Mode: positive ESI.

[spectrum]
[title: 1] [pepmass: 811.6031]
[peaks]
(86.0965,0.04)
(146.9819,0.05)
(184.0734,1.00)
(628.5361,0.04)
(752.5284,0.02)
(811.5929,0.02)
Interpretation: Best ion formula, uncertain: C44H86NNaO8P+. What was isolated is the M+1 isotope of that ion.

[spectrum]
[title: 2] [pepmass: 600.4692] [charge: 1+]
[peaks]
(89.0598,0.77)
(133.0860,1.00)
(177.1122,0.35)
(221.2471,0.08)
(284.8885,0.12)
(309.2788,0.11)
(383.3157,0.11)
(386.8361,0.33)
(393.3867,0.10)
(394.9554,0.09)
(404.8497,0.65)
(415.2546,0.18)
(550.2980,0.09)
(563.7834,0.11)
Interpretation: Likely Polidocanol, CCCCCCCCCCCCOCCOCCOCCOCCOCCOCCOCCOCCOCCO or a close isomer (C30H62O10, [M+NH4]+). Likely class: Organooxygen compounds.
Possible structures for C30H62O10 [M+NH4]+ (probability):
Polidocanol, CCCCCCCCCCCCOCCOCCOCCOCCOCCOCCOCCOCCOCCO, p=86%
other, p=14%
Annotated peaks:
89.0598: C4H9O2+
133.0860: C6H13O3+
177.1122: C8H17O4+
309.2788: C20H37O2+
415.2546: C18H39O10+

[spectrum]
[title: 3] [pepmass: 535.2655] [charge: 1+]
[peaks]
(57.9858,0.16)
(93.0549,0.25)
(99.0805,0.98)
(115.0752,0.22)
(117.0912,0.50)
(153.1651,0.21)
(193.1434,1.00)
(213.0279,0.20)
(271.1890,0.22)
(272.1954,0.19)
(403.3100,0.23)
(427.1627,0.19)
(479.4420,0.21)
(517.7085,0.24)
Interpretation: Low-mass fragments fit 117.0912 C6H13O2+, 115.0752 C6H11O2+, 99.0805 C6H11O+, 93.0549 C3H9O3+. No confident formula. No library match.

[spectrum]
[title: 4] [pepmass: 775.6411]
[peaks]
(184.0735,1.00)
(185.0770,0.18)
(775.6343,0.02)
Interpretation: Likely the lipid PC O-36:1 (C44H88NO7P, [M+H]+). What was isolated is the M+1 isotope of that ion.

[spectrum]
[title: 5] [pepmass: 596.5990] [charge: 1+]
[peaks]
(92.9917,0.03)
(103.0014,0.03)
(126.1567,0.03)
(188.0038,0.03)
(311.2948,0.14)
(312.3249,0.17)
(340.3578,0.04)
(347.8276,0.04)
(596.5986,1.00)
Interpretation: Best ion formula, uncertain: C38H78NO3+. A better scan would help confirm this.

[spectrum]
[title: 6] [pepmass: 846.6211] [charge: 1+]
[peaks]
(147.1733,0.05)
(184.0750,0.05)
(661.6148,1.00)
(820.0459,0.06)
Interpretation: Best ion formula, uncertain: C46H89NO10P+. Likely class: Glycerophospholipids.
Annotated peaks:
184.0750: C12H10NO+
661.6148: C43H81O4+

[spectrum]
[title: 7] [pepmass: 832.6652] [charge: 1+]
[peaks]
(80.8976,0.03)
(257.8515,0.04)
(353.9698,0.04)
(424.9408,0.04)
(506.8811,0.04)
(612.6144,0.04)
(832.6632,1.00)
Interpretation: The ion is C48H91NNaO8+. Another ion of the same compound would help confirm this.

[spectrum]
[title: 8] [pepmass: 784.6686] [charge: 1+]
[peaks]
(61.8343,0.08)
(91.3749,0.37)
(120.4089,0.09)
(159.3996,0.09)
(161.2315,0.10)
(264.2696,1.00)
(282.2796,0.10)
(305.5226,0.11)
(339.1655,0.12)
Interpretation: Likely the lipid HexCer 40:1;O2 (C46H89NO8, [M+H]+).
Annotated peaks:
264.2696: C18H34N+
282.2796: C18H36NO+

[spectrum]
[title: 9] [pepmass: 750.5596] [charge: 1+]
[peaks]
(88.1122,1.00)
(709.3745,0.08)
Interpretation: Low-mass fragments fit 88.1122 C5H14N+. Candidate ion formulas, none certain: C47H77NO4P+ 0.10. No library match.

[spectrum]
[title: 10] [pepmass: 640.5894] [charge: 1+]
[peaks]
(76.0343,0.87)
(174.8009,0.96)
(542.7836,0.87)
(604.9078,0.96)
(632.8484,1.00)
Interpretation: Best ion formula, uncertain: C39H78NO5+. Some main peaks are unassigned, so the spectrum may be mixed.

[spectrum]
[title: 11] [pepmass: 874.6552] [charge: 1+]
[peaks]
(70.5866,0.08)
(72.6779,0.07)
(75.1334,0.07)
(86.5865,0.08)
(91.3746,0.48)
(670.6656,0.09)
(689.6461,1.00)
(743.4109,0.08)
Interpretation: Best ion formula, uncertain: C48H93NO10P+. Likely class: Glycerophospholipids.
Annotated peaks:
689.6461: C45H85O4+

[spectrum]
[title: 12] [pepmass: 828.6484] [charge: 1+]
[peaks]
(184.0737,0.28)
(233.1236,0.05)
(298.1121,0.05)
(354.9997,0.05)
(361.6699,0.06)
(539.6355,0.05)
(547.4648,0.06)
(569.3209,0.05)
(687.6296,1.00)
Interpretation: Best ion formula, uncertain: C47H91NO8P+.
Annotated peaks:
184.0737: C5H15NO4P+
687.6296: C45H83O4+

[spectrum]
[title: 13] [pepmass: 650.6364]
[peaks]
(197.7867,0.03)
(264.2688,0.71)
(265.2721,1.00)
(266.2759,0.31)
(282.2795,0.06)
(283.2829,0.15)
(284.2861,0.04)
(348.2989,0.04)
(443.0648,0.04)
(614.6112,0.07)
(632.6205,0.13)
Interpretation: The ion is C42H82NO3+. What was isolated is the M+2 isotope of that ion.

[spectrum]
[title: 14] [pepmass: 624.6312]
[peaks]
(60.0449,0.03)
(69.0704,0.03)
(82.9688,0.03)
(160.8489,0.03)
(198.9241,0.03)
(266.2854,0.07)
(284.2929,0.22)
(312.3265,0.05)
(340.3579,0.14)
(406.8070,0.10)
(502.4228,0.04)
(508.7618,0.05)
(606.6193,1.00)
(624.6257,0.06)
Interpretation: Likely the lipid Cer 40:0;O2 (C40H81NO3, [M+H]+).
Annotated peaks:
266.2854: C18H36N+
312.3265: C20H42NO+
340.3579: C22H46NO+
606.6193: C40H80NO2+ (H2O lost)
624.6257: precursor

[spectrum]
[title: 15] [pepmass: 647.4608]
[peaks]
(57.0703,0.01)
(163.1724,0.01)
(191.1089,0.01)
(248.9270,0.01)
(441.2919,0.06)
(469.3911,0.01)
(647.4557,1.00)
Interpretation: [M+H]+ of C42H63O3P; best candidate, uncertain: Irgafos 168, CC(C)(C)c1ccc(OP(Oc2ccc(C(C)(C)C)cc2C(C)(C)C)Oc2ccc(C(C)(C)C)cc2C(C)(C)C)c(C(C)(C)C)c1. Likely class: Benzene and substituted derivatives.
Possible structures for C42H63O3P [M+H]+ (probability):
Irgafos 168, CC(C)(C)c1ccc(OP(Oc2ccc(C(C)(C)C)cc2C(C)(C)C)Oc2ccc(C(C)(C)C)cc2C(C)(C)C)c(C(C)(C)C)c1, p=51%
tris(2,4-dibutylphenyl) phosphite, CCCCc1ccc(OP(Oc2ccc(CCCC)cc2CCCC)Oc2ccc(CCCC)cc2CCCC)c(CCCC)c1, p=8%
tris(2,5-dibutylphenyl) phosphite, CCCCc1ccc(CCCC)c(OP(Oc2cc(CCCC)ccc2CCCC)Oc2cc(CCCC)ccc2CCCC)c1, p=7%
other, p=34%
Annotated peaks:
57.0703: C4H9+
647.4557: precursor

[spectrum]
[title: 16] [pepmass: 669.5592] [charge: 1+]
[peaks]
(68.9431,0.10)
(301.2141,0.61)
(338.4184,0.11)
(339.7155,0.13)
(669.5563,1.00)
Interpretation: A weak lead: CE 18:3, C45H74O2, [M+Na]+.
Annotated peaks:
301.2141: C18H30NaO2+
669.5563: precursor

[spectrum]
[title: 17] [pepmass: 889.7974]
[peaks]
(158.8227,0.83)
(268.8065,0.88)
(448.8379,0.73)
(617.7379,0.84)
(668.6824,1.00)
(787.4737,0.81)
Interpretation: The ion is C55H105N2O6+. Another ion of the same compound would help confirm this. Some main peaks are unassigned, so the spectrum may be mixed.

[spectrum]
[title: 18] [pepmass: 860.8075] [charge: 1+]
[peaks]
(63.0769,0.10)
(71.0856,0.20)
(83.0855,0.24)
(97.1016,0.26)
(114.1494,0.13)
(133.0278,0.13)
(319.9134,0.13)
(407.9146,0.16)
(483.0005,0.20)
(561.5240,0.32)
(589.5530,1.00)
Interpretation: The ion is C55H106NO5+.

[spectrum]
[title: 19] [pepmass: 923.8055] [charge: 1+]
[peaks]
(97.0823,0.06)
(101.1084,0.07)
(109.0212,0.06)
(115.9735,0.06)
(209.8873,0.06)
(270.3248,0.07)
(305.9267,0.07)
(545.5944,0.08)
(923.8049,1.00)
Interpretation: Best ion formula, uncertain: C58H108NaO6+. Another ion of the same compound would help confirm this.

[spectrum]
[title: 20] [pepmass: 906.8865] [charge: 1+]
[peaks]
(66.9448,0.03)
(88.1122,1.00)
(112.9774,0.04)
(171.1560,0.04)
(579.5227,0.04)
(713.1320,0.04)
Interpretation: Best ion formula, uncertain: C58H116NO5+.

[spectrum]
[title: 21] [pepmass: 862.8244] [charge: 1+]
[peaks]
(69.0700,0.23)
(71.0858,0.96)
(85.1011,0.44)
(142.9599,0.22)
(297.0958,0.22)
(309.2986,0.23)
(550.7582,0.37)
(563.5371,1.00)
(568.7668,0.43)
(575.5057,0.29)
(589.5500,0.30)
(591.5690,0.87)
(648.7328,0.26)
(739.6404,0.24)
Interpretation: Low-mass fragments fit 85.1011 C6H13+, 71.0858 C5H11+, 69.0700 C5H9+. No confident formula. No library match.

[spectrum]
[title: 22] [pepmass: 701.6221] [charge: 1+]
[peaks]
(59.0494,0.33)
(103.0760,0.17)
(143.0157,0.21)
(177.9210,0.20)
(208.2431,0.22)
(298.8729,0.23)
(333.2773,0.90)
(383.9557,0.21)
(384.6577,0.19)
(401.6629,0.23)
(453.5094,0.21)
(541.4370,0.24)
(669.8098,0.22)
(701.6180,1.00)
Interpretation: Low-mass fragments fit 103.0760 C5H11O2+, 59.0494 C3H7O+. No confident formula. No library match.

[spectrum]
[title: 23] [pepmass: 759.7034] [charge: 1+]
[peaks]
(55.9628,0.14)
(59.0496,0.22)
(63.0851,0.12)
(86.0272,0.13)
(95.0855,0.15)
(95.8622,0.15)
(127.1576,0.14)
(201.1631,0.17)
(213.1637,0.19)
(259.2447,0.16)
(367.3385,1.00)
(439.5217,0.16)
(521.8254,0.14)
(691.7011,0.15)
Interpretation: Low-mass fragments fit 95.0855 C7H11+, 59.0496 C3H7O+. No confident formula. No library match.

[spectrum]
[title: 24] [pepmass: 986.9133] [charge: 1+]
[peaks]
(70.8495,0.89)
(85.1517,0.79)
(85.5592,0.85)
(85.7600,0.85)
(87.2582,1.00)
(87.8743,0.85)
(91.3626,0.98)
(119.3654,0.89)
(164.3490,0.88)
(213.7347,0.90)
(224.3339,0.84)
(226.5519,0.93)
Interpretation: The ion is C63H120NO6+. A better scan would help confirm this. Some main peaks are unassigned, so the spectrum may be mixed.

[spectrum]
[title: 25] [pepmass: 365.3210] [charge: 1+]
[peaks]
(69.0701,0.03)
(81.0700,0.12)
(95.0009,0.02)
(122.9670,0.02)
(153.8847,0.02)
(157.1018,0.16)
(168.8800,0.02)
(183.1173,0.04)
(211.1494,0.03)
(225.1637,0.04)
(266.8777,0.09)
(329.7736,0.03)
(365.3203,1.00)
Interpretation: Low-mass fragments fit 157.1018 C12H13+, 81.0700 C6H9+, 69.0701 C5H9+. No confident formula. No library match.

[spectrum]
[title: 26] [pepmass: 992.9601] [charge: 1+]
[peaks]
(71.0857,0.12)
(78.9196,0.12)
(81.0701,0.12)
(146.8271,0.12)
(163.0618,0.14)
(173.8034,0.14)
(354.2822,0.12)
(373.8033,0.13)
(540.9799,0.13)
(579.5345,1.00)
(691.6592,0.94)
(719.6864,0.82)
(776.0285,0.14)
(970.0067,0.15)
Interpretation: Low-mass fragments fit 81.0701 C6H9+, 71.0857 C5H11+. No confident formula. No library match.

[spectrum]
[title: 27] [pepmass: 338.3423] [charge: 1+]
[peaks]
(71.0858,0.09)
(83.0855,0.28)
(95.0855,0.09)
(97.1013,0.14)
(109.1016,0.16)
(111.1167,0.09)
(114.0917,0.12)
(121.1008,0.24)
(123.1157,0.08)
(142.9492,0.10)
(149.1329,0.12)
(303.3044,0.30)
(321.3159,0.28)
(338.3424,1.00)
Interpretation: A weak lead: FA 22:1 amide, C22H43NO, [M+H]+.
Annotated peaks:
71.0858: C5H11+
83.0855: C6H11+
95.0855: C7H11+
97.1013: C7H13+
109.1016: C8H13+
111.1167: C8H15+
114.0917: C6H12NO+
121.1008: C9H13+
149.1329: C11H17+
303.3044: C22H39+ (H2O + NH3 lost)
321.3159: C22H41O+ (NH3 lost)
338.3424: precursor

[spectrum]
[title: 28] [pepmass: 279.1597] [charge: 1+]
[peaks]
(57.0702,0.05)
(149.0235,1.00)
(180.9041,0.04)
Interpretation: C16H23O4+; most likely C16H22O4 as [M+H]+. No structure assigned.
Possible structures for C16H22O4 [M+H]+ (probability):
Dibutyl phthalate, CCCCOC(=O)c1ccccc1C(=O)OCCCC, p=48%
Octyl hydrogen phthalate, CCCCCCCCOC(=O)c1ccccc1C(=O)O, p=8%
Diisobutyl phthalate, CC(C)COC(=O)c1ccccc1C(=O)OCC(C)C, p=7%
Butyl isobutyl phthalate, CCCCOC(=O)c1ccccc1C(=O)OCC(C)C, p=5%
other, p=32%
Annotated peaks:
57.0702: C4H9+
149.0235: C8H5O3+

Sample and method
Sample origin: Homo sapiens
MS platform: Thermo Q Exactive Orbitrap
This injection: genotype: THEM6 knockout 2 (CRISPR); extract: butanol-methanol 1:1; material: prostate cancer cells; strain: 22Rv1; condition: 22rv1_T6_KO2; chromatography: Reversed phase; Acquity CSH C18 (100 x 2.1mm, 1.7um)
Title: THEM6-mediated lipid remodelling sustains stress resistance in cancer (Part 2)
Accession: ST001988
